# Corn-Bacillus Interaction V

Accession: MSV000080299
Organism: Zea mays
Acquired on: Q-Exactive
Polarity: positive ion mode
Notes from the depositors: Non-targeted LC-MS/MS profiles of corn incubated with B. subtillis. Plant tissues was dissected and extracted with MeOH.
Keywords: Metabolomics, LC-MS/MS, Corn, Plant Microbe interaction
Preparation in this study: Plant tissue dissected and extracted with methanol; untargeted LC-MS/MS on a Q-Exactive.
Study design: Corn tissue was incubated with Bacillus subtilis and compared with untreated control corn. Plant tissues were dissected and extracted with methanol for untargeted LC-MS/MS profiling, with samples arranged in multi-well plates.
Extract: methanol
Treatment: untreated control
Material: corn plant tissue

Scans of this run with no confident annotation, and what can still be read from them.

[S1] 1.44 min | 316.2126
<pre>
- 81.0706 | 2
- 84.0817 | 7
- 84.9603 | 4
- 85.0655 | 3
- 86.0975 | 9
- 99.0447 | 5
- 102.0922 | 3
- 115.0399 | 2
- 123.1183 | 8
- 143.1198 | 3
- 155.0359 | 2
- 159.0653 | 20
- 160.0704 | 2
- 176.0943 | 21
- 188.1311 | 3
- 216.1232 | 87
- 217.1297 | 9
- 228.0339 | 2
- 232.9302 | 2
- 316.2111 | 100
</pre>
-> C16H30NO5+; most likely C16H29NO5 as [M+H]+. No structure assigned. A better scan would help confirm this.
Assigned peaks: m/z 84.0817 C5H10N+; m/z 86.0975 C5H12N+; m/z 99.0447 C5H7O2+; m/z 159.0653 C7H11O4+; m/z 216.1232 C10H18NO4+; m/z 316.2111 C16H30NO5+ (precursor)
Ranked candidates for C16H29NO5 [M+H]+: COC(=O)CCC(=O)OCCN1C(C)(C)CC(O)CC1(C)C: 31%; C=C(CC(=O)OC)OOCCN1C(C)(C)CC(O)CC1(C)C: 5%; COC(=O)CCC(=O)OCCN1C(C)(C)CCC(O)C1(C)C: 3%; other: 61%

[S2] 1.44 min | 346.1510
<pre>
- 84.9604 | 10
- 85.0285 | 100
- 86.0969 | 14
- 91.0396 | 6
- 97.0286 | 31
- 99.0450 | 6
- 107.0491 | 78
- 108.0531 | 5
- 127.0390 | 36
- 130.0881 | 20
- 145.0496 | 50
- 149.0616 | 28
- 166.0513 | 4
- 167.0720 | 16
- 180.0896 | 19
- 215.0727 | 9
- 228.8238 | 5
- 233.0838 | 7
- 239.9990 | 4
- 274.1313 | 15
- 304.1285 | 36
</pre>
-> Ion formula probably C15H24NO8+. A better scan would help confirm this.
Assigned peaks: m/z 85.0285 C4H5O2+; m/z 91.0396 C3H7O3+; m/z 97.0286 C5H5O2+; m/z 99.0450 C5H7O2+; m/z 107.0491 C7H7O+; m/z 127.0390 C6H7O3+; m/z 145.0496 C6H9O4+
Ranked candidates for C15H20O8 [M+NH4]+: O=C(O)CCc1ccc(OC2OC(CO)C(O)C(O)C2O)cc1: 34%; COC(=O)Cc1ccc(OC2OC(CO)C(O)C(O)C2O)cc1: 7%; other: 59%

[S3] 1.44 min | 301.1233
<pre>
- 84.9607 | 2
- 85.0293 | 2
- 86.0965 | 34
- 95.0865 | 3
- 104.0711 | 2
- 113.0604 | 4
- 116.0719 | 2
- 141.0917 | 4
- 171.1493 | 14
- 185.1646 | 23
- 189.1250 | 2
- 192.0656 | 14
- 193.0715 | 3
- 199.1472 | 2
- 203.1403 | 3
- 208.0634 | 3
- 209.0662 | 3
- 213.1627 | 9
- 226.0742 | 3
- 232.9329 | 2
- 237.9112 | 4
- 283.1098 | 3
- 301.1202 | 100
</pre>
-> Low-mass fragments fit 171.1493 C9H19N2O+, 141.0917 C8H13O2+, 113.0604 C6H9O2+, 104.0711 C4H10NO2+, 86.0965 C5H12N+. No confident formula. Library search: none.

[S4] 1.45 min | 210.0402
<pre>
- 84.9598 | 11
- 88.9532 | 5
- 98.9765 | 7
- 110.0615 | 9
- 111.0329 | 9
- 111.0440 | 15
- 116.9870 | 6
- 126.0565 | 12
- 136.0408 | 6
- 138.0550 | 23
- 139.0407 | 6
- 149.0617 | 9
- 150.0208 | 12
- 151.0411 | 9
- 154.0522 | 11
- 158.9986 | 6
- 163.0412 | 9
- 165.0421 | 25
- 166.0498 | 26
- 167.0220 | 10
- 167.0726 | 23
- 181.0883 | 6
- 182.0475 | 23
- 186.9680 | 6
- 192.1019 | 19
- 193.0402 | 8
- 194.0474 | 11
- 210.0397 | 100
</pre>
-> Composition C9H8NO5+; not identified further. A better scan would help confirm this.

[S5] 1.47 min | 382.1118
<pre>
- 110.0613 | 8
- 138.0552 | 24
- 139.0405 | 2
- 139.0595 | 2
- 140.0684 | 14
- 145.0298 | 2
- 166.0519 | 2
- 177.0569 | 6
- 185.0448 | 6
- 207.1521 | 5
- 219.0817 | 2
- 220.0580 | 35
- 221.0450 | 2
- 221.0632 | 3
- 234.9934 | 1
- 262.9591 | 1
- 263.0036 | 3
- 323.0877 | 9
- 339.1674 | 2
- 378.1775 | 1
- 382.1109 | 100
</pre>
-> Mass differences fit C6H10O5 to 220.0580. Low-mass fragments fit 138.0552 C7H8NO2+. No confident formula. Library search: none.

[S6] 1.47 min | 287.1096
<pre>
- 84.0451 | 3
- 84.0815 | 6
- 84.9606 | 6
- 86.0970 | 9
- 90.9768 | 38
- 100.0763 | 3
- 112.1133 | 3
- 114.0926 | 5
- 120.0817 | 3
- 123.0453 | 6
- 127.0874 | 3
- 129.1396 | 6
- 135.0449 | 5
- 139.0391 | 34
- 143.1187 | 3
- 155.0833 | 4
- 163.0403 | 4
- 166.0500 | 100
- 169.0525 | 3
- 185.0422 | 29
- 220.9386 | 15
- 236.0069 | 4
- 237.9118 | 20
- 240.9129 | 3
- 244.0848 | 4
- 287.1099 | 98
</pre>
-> Ion formula probably C11H20NaO7+. A better scan would help confirm this. Much of the strong signal is not assigned to this ion.

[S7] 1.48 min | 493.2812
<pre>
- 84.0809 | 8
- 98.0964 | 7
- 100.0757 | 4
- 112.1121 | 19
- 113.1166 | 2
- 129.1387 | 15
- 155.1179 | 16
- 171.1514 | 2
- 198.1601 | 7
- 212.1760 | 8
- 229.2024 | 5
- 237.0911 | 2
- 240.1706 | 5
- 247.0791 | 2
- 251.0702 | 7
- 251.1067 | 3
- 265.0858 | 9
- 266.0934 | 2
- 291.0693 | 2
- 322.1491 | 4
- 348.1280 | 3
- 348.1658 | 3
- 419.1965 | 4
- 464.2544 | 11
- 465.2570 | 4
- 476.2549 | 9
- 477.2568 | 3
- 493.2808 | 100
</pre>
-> [M+H]+ of C28H36N4O4; a weak lead is O=C1C2c3cc(ccc3OC2c2ccc(O)cc2)C2CC(O)=NCCCN1CCCCNCCCN2 or something close to it. Class: 2-arylbenzofuran flavonoids.
Assigned peaks: m/z 84.0809 C5H10N+; m/z 98.0964 C6H12N+; m/z 100.0757 C5H10NO+; m/z 112.1121 C7H14N+; m/z 129.1387 C7H17N2+; m/z 155.1179 C8H15N2O+; m/z 198.1601 C10H20N3O+; m/z 212.1760 C11H22N3O+; m/z 229.2024 C11H25N4O+; m/z 237.0911 C16H13O2+; m/z 240.1706 C12H22N3O2+; m/z 251.0702 C16H11O3+; m/z 251.1067 C17H15O2+; m/z 265.0858 C17H13O3+; m/z 266.0934 C15H12N3O2+; m/z 419.1965 C25H27N2O4+ (C3H10N2 lost); m/z 464.2544 C27H34N3O4+ (CH3N lost); m/z 476.2549 C28H34N3O4+ (NH3 lost); m/z 493.2808 C28H37N4O4+ (precursor)
Ranked candidates for C28H36N4O4 [M+H]+: O=C1C2c3cc(ccc3OC2c2ccc(O)cc2)C2CC(O)=NCCCN1CCCCNCCCN2: 42%; O=C1CC2NCCCNCCCCN(CCCN1)C(=O)C1c3c(cccc32)OC1c1ccc(O)cc1: 13%; O=C1CC2NCCCNCCCCN(CCCN1)C(=O)C=Cc1ccc(O)c(c1)Oc1ccc2cc1: 6%; other: 39%

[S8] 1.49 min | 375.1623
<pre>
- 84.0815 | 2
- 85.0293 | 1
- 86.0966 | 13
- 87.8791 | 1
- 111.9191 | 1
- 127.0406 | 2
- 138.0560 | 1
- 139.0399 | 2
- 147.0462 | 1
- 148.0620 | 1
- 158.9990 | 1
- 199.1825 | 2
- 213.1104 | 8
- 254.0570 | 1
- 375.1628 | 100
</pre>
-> Mass differences fit C6H10O5 to 213.1104. Low-mass fragments fit 148.0620 C6H6N5+, 86.0966 C5H12N+, 84.0815 C5H10N+. No confident formula. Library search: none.

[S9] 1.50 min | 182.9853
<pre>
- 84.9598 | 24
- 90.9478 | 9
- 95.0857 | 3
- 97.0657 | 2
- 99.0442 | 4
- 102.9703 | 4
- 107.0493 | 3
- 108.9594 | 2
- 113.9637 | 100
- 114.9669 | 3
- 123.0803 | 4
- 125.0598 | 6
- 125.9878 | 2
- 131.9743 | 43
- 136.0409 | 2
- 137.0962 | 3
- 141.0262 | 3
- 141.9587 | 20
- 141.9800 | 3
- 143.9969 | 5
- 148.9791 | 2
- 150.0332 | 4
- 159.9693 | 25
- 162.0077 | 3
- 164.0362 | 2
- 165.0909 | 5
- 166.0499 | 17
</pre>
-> Likely inorganic or metal-containing ion.

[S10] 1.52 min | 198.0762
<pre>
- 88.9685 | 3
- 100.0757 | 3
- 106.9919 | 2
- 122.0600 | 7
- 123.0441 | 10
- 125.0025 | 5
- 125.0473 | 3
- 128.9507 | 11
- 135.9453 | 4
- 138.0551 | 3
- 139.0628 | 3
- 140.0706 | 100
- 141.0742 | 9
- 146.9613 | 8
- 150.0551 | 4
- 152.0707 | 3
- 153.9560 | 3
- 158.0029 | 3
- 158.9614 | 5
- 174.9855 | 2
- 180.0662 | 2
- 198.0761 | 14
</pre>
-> C9H12NO4+; most likely C9H11NO4 as [M+H]+. No structure assigned. A better scan would help confirm this.
Assigned peaks: m/z 122.0600 C7H8NO+ (C2H4O3 lost); m/z 123.0441 C7H7O2+ (C2H5NO2 lost); m/z 140.0706 C7H10NO2+ (C2H2O2 lost); m/z 150.0551 C8H8NO2+ (CH4O2 lost); m/z 198.0761 C9H12NO4+ (precursor)
Ranked candidates for C9H11NO4 [M+H]+: 2-hydroxy-N-(2-hydroxy-4-methoxyphenyl)acetamide, COc1ccc(NC(=O)CO)c(O)c1: 15%; other: 85%

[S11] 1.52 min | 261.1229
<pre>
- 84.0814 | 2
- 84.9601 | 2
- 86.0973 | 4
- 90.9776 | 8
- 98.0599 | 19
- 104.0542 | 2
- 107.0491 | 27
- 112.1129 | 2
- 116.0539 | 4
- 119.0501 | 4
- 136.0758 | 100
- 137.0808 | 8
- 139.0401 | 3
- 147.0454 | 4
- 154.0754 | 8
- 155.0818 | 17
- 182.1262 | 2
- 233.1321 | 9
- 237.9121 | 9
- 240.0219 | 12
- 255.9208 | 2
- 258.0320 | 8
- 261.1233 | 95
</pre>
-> Likely cyclo(tyrosyl-prolyl), O=C1NC(Cc2ccc(O)cc2)C(=O)N2CCCC12 or a close isomer (C14H16N2O3, [M+H]+). Class: Carboxylic acids and derivatives. A better scan would help confirm this.
Assigned peaks: m/z 98.0599 C5H8NO+; m/z 107.0491 C7H7O+; m/z 119.0501 C8H7O+; m/z 136.0758 C8H10NO+; m/z 155.0818 C7H11N2O2+; m/z 261.1233 C14H17N2O3+ (precursor)
Ranked candidates for C14H16N2O3 [M+H]+: cyclo(tyrosyl-prolyl), O=C1NC(Cc2ccc(O)cc2)C(=O)N2CCCC12: 75%; O=C1NC2CCCN(C2=O)C1Cc1ccc(O)cc1: 4%; other: 21%

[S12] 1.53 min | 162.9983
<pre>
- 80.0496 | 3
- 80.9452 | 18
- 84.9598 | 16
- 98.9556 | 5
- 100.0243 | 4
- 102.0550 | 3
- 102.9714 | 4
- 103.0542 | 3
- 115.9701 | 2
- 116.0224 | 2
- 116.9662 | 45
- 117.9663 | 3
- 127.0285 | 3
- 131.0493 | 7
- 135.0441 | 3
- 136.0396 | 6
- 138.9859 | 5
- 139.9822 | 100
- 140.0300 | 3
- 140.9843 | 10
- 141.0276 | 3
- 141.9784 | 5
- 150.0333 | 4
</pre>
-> Likely inorganic or metal-containing ion.

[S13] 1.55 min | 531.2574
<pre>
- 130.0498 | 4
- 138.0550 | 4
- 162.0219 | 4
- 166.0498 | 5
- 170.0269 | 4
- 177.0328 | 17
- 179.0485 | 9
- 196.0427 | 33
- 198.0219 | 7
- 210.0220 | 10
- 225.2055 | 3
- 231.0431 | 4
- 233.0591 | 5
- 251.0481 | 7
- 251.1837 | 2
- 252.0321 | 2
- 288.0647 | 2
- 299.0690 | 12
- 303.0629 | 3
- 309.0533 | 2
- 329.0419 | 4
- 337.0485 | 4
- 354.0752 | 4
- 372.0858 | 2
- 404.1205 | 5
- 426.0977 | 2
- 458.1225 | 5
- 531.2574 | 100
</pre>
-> C28H36N4NaO5+; most likely C28H36N4O5 as [M+Na]+. No structure assigned. Another ion of the same compound would help confirm this.
Assigned peaks: m/z 130.0498 C5H8NO3+; m/z 138.0550 C7H8NO2+; m/z 166.0498 C8H8NO3+; m/z 179.0485 C13H7O+; m/z 225.2055 C10H26N4Na+; m/z 233.0591 C16H9O2+; m/z 251.1837 C11H24N4NaO+; m/z 288.0647 C18H10NO3+; m/z 299.0690 C18H12NaO3+; m/z 303.0629 C17H12NaO4+; m/z 329.0419 C18H10NaO5+; m/z 372.0858 C20H15NNaO5+; m/z 404.1205 C20H19N3NaO5+; m/z 531.2574 C28H36N4NaO5+ (precursor)

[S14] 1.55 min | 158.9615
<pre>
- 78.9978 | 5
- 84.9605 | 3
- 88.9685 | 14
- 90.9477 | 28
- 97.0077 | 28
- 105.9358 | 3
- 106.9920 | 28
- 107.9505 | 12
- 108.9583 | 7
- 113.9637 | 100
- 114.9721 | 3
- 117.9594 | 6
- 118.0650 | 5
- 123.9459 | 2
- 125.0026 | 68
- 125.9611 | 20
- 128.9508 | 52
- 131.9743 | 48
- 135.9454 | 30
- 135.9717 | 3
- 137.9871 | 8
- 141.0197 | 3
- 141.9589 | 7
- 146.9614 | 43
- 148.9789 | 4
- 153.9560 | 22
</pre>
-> Likely inorganic or metal-containing ion.

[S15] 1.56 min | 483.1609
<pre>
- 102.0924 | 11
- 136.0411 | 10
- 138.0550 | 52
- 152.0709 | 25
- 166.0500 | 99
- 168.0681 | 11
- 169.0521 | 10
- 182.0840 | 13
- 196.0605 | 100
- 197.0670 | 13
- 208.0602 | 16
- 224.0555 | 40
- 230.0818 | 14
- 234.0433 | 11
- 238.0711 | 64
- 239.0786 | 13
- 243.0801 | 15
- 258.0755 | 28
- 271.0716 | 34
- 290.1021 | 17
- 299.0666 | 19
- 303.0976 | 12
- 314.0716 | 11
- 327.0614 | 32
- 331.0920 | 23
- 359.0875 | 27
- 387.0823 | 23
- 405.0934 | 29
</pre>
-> Mass differences fit C6H12O6 to 303.0976. Low-mass fragments fit 152.0709 C8H10NO2+, 138.0550 C7H8NO2+. No confident formula. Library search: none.

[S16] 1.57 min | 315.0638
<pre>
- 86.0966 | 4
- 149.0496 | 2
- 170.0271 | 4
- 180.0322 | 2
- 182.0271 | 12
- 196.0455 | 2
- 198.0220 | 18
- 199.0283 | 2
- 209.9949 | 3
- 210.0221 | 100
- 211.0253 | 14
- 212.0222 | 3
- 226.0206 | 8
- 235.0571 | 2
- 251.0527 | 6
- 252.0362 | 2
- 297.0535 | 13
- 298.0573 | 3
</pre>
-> Mass differences fit H2O to 297.0535. Formula candidates: C12H15N2O6S+ 0.13. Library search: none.

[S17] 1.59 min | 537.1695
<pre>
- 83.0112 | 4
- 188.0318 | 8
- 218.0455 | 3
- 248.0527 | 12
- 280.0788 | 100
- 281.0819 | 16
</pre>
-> Ion formula probably C22H30N2NaO12+.
Assigned peaks: m/z 188.0318 C8H7NNaO3+; m/z 248.0527 C10H11NNaO5+; m/z 280.0788 C11H15NNaO6+

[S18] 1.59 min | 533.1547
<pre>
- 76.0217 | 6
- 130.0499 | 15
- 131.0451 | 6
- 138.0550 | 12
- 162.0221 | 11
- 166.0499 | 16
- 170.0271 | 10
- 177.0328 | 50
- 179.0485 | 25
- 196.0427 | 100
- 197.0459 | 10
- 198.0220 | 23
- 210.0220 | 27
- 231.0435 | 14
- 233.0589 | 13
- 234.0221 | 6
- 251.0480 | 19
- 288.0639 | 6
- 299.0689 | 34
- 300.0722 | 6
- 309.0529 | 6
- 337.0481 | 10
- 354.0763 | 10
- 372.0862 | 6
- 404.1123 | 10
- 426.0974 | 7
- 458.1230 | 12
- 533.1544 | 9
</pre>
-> C20H29N4O11S+; most likely C20H28N4O11S as [M+H]+. No structure assigned. Class: Carboxylic acids and derivatives.
Assigned peaks: m/z 76.0217 C2H6NS+; m/z 130.0499 C5H8NO3+; m/z 131.0451 C4H7N2O3+; m/z 138.0550 C7H8NO2+; m/z 162.0221 C5H8NO3S+; m/z 166.0499 C8H8NO3+; m/z 170.0271 C7H8NO2S+; m/z 196.0427 C9H10NO2S+; m/z 198.0220 C8H8NO3S+; m/z 210.0220 C9H8NO3S+; m/z 234.0221 C11H8NO3S+; m/z 299.0689 C12H15N2O5S+; m/z 309.0529 C13H13N2O5S+; m/z 337.0481 C14H13N2O6S+; m/z 354.0763 C14H16N3O6S+; m/z 372.0862 C14H18N3O7S+; m/z 404.1123 C15H22N3O8S+; m/z 426.0974 C17H20N3O8S+; m/z 458.1230 C18H24N3O9S+ (C2H5NO2 lost); m/z 533.1544 C20H29N4O11S+ (precursor)

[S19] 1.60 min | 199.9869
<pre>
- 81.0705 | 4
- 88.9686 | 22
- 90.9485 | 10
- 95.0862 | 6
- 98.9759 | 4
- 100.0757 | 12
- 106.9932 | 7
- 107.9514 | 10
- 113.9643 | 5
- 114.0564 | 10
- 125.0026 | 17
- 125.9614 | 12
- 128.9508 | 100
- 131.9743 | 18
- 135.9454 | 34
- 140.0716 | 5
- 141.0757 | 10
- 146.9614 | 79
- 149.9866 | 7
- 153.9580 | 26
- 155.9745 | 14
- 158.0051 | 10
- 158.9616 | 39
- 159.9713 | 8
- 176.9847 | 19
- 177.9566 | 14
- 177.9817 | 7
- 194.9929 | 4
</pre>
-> Likely inorganic or metal-containing ion.
